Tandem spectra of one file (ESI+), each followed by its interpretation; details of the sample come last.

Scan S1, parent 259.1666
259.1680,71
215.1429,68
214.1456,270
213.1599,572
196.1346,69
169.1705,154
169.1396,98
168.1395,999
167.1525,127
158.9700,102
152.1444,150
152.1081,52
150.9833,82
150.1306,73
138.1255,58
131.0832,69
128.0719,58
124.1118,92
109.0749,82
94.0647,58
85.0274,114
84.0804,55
Ion formula probably C12H23N2O4+. This scan alone may not settle the call. Retention time: 23 s.

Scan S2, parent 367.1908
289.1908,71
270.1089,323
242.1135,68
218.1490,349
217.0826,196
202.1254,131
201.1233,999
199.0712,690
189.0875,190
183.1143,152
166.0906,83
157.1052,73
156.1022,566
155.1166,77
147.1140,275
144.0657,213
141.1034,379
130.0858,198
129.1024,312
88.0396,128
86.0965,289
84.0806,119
Fragments with one fitting formula: 156.1022 C8H14NO2+, 144.0657 C6H10NO3+, 129.1024 C6H13N2O+, 88.0396 C3H6NO2+, 86.0965 C5H12N+, 84.0806 C5H10N+. Commonly read as 86.0965 (leucine or isoleucine immonium), though other structures fit. Retention time: 181 s.

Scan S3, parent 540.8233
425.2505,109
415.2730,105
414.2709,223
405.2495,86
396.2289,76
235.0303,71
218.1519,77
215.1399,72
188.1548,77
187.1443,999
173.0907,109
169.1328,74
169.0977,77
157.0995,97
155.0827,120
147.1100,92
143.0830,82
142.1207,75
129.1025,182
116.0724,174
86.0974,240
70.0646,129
Fragments with one fitting formula: 169.0977 C8H13N2O2+, 129.1025 C6H13N2O+. Retention time: 224 s.

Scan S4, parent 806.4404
806.4388,999 "C37H60N9O11+ precursor"
671.3475,229 "C29H49N7O11+•"
588.3132,489
560.3175,230
546.2876,404 "C22H40N7O9+"
517.2831,238 "C18H41N6O11+"
489.2815,303
475.2314,326 "C22H31N6O6+"
446.2416,261
404.1936,441
376.1983,250
328.1626,501
318.1830,319 "C19H26O4+•"
301.1491,258 "C11H25O9+"
283.1435,238
257.1250,591 "C10H17N4O4+"
233.1656,559 "C14H21N2O+"
219.1352,274 "C10H15N6+"
200.1042,258
189.0860,246
173.0919,259 "C7H13N2O3+"
120.0808,238 "C8H10N+"
Ion formula probably C37H60N9O11+. Retention time: 228 s.

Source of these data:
Source: Acinonyx jubatus
Instrument: maXis
Study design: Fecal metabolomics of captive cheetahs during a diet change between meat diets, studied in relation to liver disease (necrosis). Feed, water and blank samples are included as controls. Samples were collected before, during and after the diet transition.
Preparation in this study: Dried feces extracted with methanol-water (1:1); sulfadimethoxine internal standard; C18 reverse-phase UHPLC with Bruker maXis Impact HD, positive ESI, data-dependent MS/MS.
Treatment: diet change to new meat diet
Material: feces
Time: Day 11
Health: healthy
Method: C18 positive ESI maXis
Dataset: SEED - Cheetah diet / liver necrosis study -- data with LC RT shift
